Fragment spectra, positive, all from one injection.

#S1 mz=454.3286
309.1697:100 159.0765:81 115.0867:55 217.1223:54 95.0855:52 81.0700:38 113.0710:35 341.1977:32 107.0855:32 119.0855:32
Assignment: Fragments with one fitting formula: 159.0765 C6H11N2O3+, 119.0855 C9H11+, 115.0867 C5H11N2O+, 113.0710 C5H9N2O+, 107.0855 C8H11+, 95.0855 C7H11+, 81.0700 C6H9+. Elutes at 538 s.

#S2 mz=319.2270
301.1798:100 273.1848:77[C18H25O2+ (C2H6O lost)] 319.2266:63[C20H31O3+ (precursor)] 171.1167:63[C13H15+] 145.1010:62[C11H13+] 255.1744:60[C18H23O+ (C2H8O2 lost)] 227.1792:60[C17H23+ (C3H8O3 lost)] 259.2056:56[C18H27O+ (C2H4O2 lost)] 119.0855:55[C9H11+] 301.2159:54[C20H29O2+ (H2O lost)]
Assignment: Ion formula C20H31O3+; adduct and structure open. (p = 1.00). Elutes at 539 s.

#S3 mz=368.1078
368.1076:100[C16H19FN3O4S+ (precursor)] 261.0908:29[C10H17N2O4S+] 290.1299:29[C15H17FN3O2+ (CH2O2S lost)] 274.0985:14[C14H13FN3O2+ (C2H6O2S lost)] 217.1012:8 289.1221:4[C15H16FN3O2+•] 333.2061:4 202.0772:3[C11H9FN3+] 287.2007:3 272.1198:3[C15H15FN3O+ (CH4O3S lost)]
Assignment: [M+H]+ of C16H18FN3O4S; a weak lead is CC(C)c1nc(N(C)S(C)(=O)=O)nc(-c2ccc(F)cc2)c1C(=O)O or something close to it. (p = 0.51). Elutes at 541 s.
Candidates for C16H18FN3O4S [M+H]+, with the chance of each: 28% CC(C)c1nc(N(C)S(C)(=O)=O)nc(-c2ccc(F)cc2)c1C(=O)O | 72% none of these

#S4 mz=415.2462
199.0729:100[C6H16O5P+] 243.0992:89[C8H20O6P+] 143.0103:85[C2H8O5P+] 415.2465:56[C18H40O8P+ (precursor)] 98.9841:53[H4O4P+] 297.1461:51[C12H26O6P+] 101.0960:42[C6H13O+] 83.0856:38[C6H11+] 397.2454:31 81.0700:29[C6H9+]
Assignment: [M+H]+ of C18H39O8P; probably bis(2-butoxyethyl) 2-(3-hydroxybutoxy)ethyl phosphate, CCCCOCCOP(=O)(OCCOCCCC)OCCOCCC(C)O or a near isomer. (p = 0.79). Elutes at 545 s.

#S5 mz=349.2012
349.2022:100[C20H29O5+ (precursor)] 331.1918:82 285.1847:72[C19H25O2+ (CH2O2 + H2O lost)] 107.0856:63[C8H11+] 95.0856:56[C7H11+] 119.0855:51[C9H11+] 81.0701:50[C6H9+] 109.1011:49[C8H13+] 133.1011:49[C10H13+] 313.1798:47[C20H25O3+ (2 H2O lost)]
Assignment: Ion C20H29O5+, likely [M+H]+ of C20H28O5; structure open. (p = 0.87). Elutes at 546 s.

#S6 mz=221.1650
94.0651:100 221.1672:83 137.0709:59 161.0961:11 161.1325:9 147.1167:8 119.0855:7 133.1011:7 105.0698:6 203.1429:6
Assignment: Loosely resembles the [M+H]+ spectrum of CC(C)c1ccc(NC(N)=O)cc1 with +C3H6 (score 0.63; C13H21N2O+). Tentative formulas, best first: C13H21N2O+ (score 0.84, explains 92%). If right, neutral C13H20N2O, [M+H]+. Under C13H21N2O+: fragments: 161.1325 C12H17+, 161.0961 C11H13O+, 147.1167 C11H15+, 137.0709 C7H9N2O+, 133.1011 C10H13+, 119.0855 C9H11+, 105.0698 C8H9+, 94.0651 C6H8N+. Elutes at 546 s.

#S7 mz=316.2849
280.2634:100[C18H34NO+ (2 H2O lost)] 253.1797:82 270.1849:51 250.2531:18[C17H32N+ (CH6O3 lost)] 95.0856:14[C7H11+] 81.0700:14[C6H9+] 109.1011:13[C8H13+] 121.1013:12 278.2476:12 260.0849:11
Assignment: Tentative composition C18H38NO3+. (p = 0.77). Elutes at 548 s.

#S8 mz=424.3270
157.1222:100[C9H17O2+] 99.0804:35[C6H11O+] 115.0753:35[C6H11O2+] 424.3208:22 117.0909:19[C6H13O2+] 81.0700:15[C6H9+] 407.2982:12 101.0961:10[C6H13O+] 97.0647:9[C6H9O+] 215.1644:8[C12H23O3+]
Assignment: [M+NH4]+ of C21H42O7; a weak lead is C=CCOCC(C)OCC(C)OCC(C)OCC(C)OCC(C)OCC(C)O or something close to it. Class: Organooxygen compounds. (p = 0.50). Elutes at 549 s.
Candidates for C21H42O7 [M+NH4]+, with the chance of each: 41% C=CCOCC(C)OCC(C)OCC(C)OCC(C)OCC(C)OCC(C)O | 59% none of these

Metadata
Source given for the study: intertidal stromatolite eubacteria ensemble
MS platform: Q Exactive
Preparation in this study: Water filtered, solid-phase extracted (PPL), eluted with methanol; reverse-phase C18 LC-MS on Q Exactive, positive electrospray.
Study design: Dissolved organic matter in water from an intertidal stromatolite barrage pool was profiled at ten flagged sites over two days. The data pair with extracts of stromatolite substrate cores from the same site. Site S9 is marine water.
Sample: setting: stromatolite barrage pool; method: C18 reverse phase, positive ESI, Q Exactive; material: pool water (dissolved organic matter); site: S2
Title: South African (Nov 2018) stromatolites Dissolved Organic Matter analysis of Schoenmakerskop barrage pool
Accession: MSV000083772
